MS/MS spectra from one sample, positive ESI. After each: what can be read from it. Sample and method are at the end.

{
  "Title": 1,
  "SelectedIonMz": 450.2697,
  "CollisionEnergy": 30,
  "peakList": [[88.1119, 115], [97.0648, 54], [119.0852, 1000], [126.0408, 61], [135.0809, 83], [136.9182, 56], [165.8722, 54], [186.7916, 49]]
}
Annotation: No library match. No confident formula. Small ions: 119.0852 C9H11+, 97.0648 C6H9O+, 88.1119 C5H14N+. The spectrum may be mixed. Retention time: 1.8 min.

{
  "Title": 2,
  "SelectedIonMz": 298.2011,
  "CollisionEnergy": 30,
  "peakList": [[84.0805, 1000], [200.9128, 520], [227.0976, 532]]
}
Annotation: Best ion formula, uncertain: C16H28NO4+. The spectrum may be mixed. Retention time: 1.8 min.

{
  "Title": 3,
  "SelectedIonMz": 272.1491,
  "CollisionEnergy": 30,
  "peakList": [[111.0439, 864, "C6H7O2+ (C7H15NO3 lost)"], [167.1068, 1000, "C10H15O2+ (C3H7NO3 lost)"], [209.1176, 396, "C12H17O3+ (CH5NO2 lost)"], [252.0680, 255], [255.1225, 356, "C13H19O5+ (NH3 lost)"]]
}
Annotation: Best ion formula, uncertain: C13H22NO5+. Retention time: 1.8 min.

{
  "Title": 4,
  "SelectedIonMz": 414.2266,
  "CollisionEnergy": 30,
  "peakList": [[88.1121, 72], [99.0804, 54, "C6H11O+"], [104.1321, 65], [119.0852, 1000, "C9H11+"], [123.1182, 63], [135.0803, 106, "C9H11O+"], [254.1405, 52]]
}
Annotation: Composition C24H32NO5+; not identified further. A better scan would help confirm this. The spectrum may be mixed. Retention time: 1.8 min.

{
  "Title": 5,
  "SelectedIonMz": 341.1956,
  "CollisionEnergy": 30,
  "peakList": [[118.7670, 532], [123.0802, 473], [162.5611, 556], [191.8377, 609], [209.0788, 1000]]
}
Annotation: Best ion formula, uncertain: C18H29O6+. A better scan would help confirm this. Some main peaks are unassigned, so the spectrum may be mixed. The spectrum may be mixed. Retention time: 1.8 min.

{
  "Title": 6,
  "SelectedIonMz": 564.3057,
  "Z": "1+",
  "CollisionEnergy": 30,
  "peakList": [[86.0962, 138, "C5H12N+"], [104.1068, 641, "C5H14NO+"], [146.9816, 351, "C2H5NaO4P+"], [359.2578, 47, "C23H35O3+"], [381.2397, 94], [505.2321, 1000, "C25H39NaO7P+ (C3H9N lost)"], [506.2359, 69], [564.3068, 97, "C28H48NNaO7P+ (precursor)"]]
}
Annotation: Probably LPC 20:5, C28H48NO7P, as [M+Na]+. Retention time: 1.8 min.

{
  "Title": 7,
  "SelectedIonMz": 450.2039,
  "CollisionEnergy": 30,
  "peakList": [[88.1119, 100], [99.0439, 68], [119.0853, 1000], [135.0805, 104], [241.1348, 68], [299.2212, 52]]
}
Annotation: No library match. Candidate ion formulas, none certain: C23H33NO6P+ (score 0.63, explains 100%); C24H33ClNO5+ (score 0.16, explains 100%). If C23H33NO6P+: fragment formulas: 135.0805 C9H11O+, 119.0853 C9H11+, 99.0439 C5H7O2+, 88.1119 C5H14N+. Retention time: 1.8 min.

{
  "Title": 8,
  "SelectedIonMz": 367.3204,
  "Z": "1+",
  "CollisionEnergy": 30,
  "peakList": [[95.0854, 693, "C7H11+"], [109.1006, 810, "C8H13+"], [113.0964, 826, "C7H13O+"], [123.0803, 668, "C8H11O+"], [123.1169, 1000, "C9H15+"], [127.1119, 662, "C8H15O+"], [137.0952, 612, "C9H13O+"], [137.1325, 806, "C10H17+"], [141.9884, 612], [151.1480, 882, "C11H19+"]]
}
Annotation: Best ion formula, uncertain: C23H43O3+. The spectrum may be mixed. Retention time: 1.8 min.
Candidates for C23H42O3 [M+H]+, with the chance of each: CC(=O)OCCC(C)CCCC1C(C)(O)CCC2C(C)(C)CCCC21C (in silico) 0.10 | other 0.90

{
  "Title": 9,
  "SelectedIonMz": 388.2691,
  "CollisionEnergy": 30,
  "peakList": [[82.9022, 30], [84.0809, 40, "C5H10N+"], [88.1119, 117, "C5H14N+"], [91.9392, 30], [95.0855, 29], [184.1694, 1000, "C11H22NO+"], [200.9940, 32], [214.1343, 33], [231.0960, 57], [288.1530, 44]]
}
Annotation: Best ion formula, uncertain: C20H38NO6+. A better scan would help confirm this. The spectrum may be mixed. Retention time: 1.8 min.

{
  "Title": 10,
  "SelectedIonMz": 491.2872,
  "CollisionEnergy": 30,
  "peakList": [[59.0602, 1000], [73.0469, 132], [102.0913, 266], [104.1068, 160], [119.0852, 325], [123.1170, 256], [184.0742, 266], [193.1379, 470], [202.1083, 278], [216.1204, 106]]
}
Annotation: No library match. No confident formula. Small ions: 123.1170 C9H15+, 119.0852 C9H11+, 104.1068 C5H14NO+, 102.0913 C5H12NO+, 59.0602 C2H7N2+. The spectrum may be mixed. Retention time: 1.8 min.

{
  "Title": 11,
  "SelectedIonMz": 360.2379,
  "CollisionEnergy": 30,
  "peakList": [[78.9673, 437], [88.1120, 1000, "C5H14N+"], [97.0647, 516, "C6H9O+"], [99.0435, 627, "C5H7O2+"], [123.0798, 625, "C8H11O+"], [157.0857, 479, "C8H13O3+"], [163.0755, 768, "C10H11O2+ (C8H23NO4 lost)"], [210.0860, 411]]
}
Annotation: Best ion formula, uncertain: C18H34NO6+. Retention time: 1.8 min.

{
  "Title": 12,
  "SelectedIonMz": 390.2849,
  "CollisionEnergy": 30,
  "peakList": [[88.1123, 591, "C5H14N+"], [97.0648, 639, "C6H9O+"], [97.9335, 434], [109.9641, 468], [149.0237, 1000, "C8H5O3+"], [184.1698, 862, "C11H22NO+"], [259.7367, 446]]
}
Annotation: Best ion formula, uncertain: C20H40NO6+. The spectrum may be mixed. Retention time: 1.8 min.

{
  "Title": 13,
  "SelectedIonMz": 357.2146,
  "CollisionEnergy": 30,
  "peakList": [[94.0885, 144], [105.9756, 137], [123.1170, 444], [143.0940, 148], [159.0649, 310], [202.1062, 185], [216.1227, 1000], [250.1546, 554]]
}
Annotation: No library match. No confident formula. Small ions: 123.1170 C9H15+. The spectrum may be mixed. Retention time: 1.8 min.

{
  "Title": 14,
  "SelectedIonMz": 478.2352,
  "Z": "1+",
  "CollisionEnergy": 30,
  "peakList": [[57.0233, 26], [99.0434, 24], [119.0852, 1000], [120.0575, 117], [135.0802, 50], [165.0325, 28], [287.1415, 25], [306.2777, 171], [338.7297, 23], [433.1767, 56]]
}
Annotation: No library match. Candidate ion formulas, none certain: C26H37ClNO5+ (score 0.30, explains 79%). Small ions: 119.0852 C9H11+. Retention time: 1.8 min.

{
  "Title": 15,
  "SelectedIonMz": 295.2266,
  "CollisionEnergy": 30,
  "peakList": [[81.0698, 398, "C6H9+"], [123.0799, 853, "C8H11O+ (C10H20O2 lost)"], [123.1167, 1000, "C9H15+ (C9H16O3 lost)"], [149.1328, 686, "C11H17+ (C7H14O3 lost)"], [189.0945, 448], [197.2240, 387], [202.1083, 446], [278.2588, 453]]
}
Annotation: Composition C18H31O3+; not identified further. The spectrum may be mixed. Retention time: 1.8 min.

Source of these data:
Species: Caenorhabditis elegans
Instrument: Thermo Orbitrap ID-X Tribrid
Sample: material: whole worms (day 1 adults); genotype: wild type; medium: NGM plates with OP50, 51 mM NaCl; time: day 1 adult; method: positive mode lipidomics, C18; sample source: C.Elegans tissue
Study: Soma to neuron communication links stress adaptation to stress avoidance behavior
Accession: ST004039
